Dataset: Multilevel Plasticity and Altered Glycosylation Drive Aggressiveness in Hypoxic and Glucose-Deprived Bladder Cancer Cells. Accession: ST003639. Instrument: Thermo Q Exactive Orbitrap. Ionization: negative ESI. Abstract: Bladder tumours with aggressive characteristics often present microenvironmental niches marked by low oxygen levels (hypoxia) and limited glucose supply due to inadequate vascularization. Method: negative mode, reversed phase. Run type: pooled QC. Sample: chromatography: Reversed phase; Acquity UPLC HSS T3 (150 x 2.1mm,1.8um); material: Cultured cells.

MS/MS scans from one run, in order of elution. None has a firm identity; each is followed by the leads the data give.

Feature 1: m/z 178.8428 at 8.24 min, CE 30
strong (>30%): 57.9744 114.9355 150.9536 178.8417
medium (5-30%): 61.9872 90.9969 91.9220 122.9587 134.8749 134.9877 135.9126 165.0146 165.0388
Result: Likely inorganic or metal-containing ion. The spectrum may be mixed.

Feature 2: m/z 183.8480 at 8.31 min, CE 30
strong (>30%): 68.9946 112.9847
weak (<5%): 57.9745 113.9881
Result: Likely inorganic or metal-containing ion. The spectrum may be mixed.

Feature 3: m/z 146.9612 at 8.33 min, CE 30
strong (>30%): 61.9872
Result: Likely inorganic or metal-containing ion. The spectrum may be mixed.

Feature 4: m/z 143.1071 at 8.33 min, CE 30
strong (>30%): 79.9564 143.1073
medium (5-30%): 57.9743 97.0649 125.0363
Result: Likely inorganic or metal-containing ion. A better scan would help confirm this. The spectrum may be mixed.

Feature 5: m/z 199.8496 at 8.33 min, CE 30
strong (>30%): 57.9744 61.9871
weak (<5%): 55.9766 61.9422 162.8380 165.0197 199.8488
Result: Likely inorganic or metal-containing ion. A better scan would help confirm this. The spectrum may be mixed.

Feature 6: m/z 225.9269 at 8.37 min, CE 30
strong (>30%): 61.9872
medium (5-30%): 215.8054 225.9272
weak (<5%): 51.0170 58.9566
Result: Likely inorganic or metal-containing ion.

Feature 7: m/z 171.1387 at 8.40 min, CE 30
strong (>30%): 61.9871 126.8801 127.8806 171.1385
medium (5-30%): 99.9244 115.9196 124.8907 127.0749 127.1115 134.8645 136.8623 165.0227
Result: The ion is C10H19O2-. Much of the strong signal is not assigned to this ion. The spectrum may be mixed.

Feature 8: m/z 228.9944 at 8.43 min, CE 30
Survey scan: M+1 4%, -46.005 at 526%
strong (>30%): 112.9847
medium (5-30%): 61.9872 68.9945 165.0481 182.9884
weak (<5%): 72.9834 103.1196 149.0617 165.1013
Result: The ion is C4H3F6O4-. A better scan would help confirm this.

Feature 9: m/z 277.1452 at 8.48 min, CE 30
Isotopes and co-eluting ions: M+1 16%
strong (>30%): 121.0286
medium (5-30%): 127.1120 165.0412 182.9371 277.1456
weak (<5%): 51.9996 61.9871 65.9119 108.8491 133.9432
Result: The ion is C16H21O4-. A better scan would help confirm this.

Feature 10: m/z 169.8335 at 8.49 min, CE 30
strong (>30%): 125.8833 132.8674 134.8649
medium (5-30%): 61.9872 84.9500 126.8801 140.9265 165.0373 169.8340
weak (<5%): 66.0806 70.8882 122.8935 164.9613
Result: Likely inorganic or metal-containing ion.

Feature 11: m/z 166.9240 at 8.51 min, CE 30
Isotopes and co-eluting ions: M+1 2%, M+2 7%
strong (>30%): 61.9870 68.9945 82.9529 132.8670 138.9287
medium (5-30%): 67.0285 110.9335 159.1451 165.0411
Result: Likely inorganic or metal-containing ion.

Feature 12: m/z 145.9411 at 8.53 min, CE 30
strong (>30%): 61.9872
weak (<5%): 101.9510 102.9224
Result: Likely inorganic or metal-containing ion. The spectrum may be mixed.

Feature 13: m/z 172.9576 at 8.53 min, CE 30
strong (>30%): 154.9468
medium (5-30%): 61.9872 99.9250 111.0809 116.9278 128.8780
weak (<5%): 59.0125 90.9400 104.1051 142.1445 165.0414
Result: Likely inorganic or metal-containing ion. The spectrum may be mixed.

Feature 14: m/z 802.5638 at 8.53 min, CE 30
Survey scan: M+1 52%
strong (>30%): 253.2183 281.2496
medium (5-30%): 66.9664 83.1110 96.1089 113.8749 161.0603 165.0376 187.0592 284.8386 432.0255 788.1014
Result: Ion C43H81NO10P-, likely [M+HCOO]- of C42H80NO8P; structure open. A better scan would help confirm this.
Peak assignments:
m/z 281.2496 C18H33O2-
m/z 253.2183 C16H29O2-

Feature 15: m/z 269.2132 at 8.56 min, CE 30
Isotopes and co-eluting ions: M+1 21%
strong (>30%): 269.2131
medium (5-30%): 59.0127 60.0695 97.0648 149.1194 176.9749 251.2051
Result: Tentative composition C16H29O3-. A better scan would help confirm this.

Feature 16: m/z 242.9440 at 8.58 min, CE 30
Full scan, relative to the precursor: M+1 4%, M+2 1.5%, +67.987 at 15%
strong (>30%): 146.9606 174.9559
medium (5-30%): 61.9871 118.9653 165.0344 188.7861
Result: Likely inorganic or metal-containing ion.

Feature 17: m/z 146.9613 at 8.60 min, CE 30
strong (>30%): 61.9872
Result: Likely inorganic or metal-containing ion. The spectrum may be mixed.

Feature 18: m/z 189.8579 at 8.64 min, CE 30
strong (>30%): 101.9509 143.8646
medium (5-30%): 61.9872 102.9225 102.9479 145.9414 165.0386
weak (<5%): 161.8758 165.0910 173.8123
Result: Likely inorganic or metal-containing ion. The spectrum may be mixed.

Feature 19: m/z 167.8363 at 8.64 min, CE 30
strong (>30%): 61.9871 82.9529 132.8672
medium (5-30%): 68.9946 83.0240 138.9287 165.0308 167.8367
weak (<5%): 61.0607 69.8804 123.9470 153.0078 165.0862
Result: Likely inorganic or metal-containing ion.

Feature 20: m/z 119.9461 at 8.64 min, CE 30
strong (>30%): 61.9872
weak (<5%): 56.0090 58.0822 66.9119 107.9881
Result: Likely inorganic or metal-containing ion.

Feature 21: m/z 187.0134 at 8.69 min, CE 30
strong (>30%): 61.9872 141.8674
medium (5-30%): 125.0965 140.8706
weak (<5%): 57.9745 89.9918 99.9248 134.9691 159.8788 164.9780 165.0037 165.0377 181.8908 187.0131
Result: Likely inorganic or metal-containing ion. The spectrum may be mixed.

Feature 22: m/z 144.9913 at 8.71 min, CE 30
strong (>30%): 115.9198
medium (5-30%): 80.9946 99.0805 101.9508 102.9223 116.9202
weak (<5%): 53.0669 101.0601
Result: Likely inorganic or metal-containing ion. The spectrum may be mixed.

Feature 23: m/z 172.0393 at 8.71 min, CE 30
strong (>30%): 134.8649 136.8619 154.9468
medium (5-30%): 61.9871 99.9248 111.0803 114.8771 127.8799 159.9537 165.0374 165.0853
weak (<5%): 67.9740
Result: Likely inorganic or metal-containing ion. The spectrum may be mixed.

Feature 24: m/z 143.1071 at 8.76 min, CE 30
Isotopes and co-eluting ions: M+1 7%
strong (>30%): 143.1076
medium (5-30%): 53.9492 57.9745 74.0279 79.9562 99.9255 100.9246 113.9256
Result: Likely inorganic or metal-containing ion. A better scan would help confirm this.

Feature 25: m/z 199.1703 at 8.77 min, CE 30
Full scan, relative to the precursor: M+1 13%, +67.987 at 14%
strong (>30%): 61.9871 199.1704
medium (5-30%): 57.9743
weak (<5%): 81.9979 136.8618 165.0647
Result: Tentative composition C12H23O2-. A better scan would help confirm this.
